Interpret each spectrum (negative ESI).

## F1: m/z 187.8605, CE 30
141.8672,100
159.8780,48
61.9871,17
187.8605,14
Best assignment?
Reads as inorganic or metal-containing ion. (p = 0.80). RT = 730 s

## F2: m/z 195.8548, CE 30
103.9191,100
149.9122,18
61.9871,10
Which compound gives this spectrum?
Reads as inorganic or metal-containing ion. (p = 0.80) The spectrum may be mixed. RT = 730 s

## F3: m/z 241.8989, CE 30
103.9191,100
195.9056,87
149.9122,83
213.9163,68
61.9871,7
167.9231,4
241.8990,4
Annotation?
Reads as inorganic or metal-containing ion. (p = 0.80). RT = 730 s

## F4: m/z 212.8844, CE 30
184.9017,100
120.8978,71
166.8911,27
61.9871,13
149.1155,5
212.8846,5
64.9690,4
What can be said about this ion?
Reads as inorganic or metal-containing ion. (p = 0.80). RT = 731 s

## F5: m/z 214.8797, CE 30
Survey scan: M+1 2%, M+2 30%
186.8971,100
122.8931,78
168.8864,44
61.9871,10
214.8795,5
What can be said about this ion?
Reads as inorganic or metal-containing ion. (p = 0.80). RT = 731 s

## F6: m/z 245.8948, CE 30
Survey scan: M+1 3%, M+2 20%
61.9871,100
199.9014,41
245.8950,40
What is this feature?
Reads as inorganic or metal-containing ion. A better scan would help confirm this. (p = 0.78). RT = 731 s

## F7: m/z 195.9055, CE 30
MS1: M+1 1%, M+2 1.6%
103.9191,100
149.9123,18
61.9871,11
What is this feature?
Reads as inorganic or metal-containing ion. (p = 0.80). RT = 732 s

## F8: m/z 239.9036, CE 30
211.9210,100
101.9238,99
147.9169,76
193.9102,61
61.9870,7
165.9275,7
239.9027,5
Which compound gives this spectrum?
Reads as inorganic or metal-containing ion. (p = 0.80). RT = 732 s

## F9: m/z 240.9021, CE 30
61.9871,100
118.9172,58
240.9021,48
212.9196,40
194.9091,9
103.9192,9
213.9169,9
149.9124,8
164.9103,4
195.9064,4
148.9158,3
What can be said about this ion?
Reads as inorganic or metal-containing ion. (p = 0.80). RT = 732 s

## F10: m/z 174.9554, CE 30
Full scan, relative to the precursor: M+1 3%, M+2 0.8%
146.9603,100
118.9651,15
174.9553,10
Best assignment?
Reads as inorganic or metal-containing ion. (p = 0.80). RT = 732 s

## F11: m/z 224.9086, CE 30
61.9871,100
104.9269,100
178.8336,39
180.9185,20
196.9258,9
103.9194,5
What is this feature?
Reads as inorganic or metal-containing ion. (p = 0.80). RT = 732 s

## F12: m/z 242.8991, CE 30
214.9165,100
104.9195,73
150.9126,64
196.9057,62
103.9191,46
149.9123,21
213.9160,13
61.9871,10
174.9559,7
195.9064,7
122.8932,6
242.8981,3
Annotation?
Reads as inorganic or metal-containing ion. (p = 0.80). RT = 732 s

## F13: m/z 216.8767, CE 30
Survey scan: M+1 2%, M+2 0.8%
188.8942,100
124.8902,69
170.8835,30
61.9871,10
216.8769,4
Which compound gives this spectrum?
Reads as inorganic or metal-containing ion. (p = 0.80). RT = 733 s

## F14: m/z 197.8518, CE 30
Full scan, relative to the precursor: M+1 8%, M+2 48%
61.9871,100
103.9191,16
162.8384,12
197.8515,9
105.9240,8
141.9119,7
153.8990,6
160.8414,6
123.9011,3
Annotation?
Reads as inorganic or metal-containing ion. (p = 0.80). RT = 733 s

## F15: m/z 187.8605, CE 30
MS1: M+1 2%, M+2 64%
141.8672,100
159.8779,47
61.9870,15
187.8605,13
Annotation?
Reads as inorganic or metal-containing ion. (p = 0.80). RT = 733 s

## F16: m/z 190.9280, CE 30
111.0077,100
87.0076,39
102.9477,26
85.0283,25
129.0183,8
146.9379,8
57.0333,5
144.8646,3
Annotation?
Reads as inorganic or metal-containing ion. (p = 0.80) The spectrum may be mixed. RT = 733 s

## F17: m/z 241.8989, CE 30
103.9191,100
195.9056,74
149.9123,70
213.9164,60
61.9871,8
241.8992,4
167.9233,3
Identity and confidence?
Reads as inorganic or metal-containing ion. (p = 0.80). RT = 734 s

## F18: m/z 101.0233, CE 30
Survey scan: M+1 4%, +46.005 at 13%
73.0283,100 "C3H5O2- (CO lost)"
59.0127,53 "C2H3O2- (C2H2O lost)"
101.0231,29 "C4H5O3- (precursor)"
78.0733,26
What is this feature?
Ion formula probably C4H5O3-. (p = 0.90). RT = 734 s

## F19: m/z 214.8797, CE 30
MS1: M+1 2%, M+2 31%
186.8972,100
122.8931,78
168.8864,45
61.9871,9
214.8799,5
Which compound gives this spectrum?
Reads as inorganic or metal-containing ion. (p = 0.80). RT = 734 s

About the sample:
Sample origin: Arabidopsis thaliana
Mass spectrometer: Thermo Q Exactive HF hybrid Orbitrap
Material: plant tissue
Method: HILIC amide, negative mode
Data set: Arabidopsis Nit1 knockout metabolomics
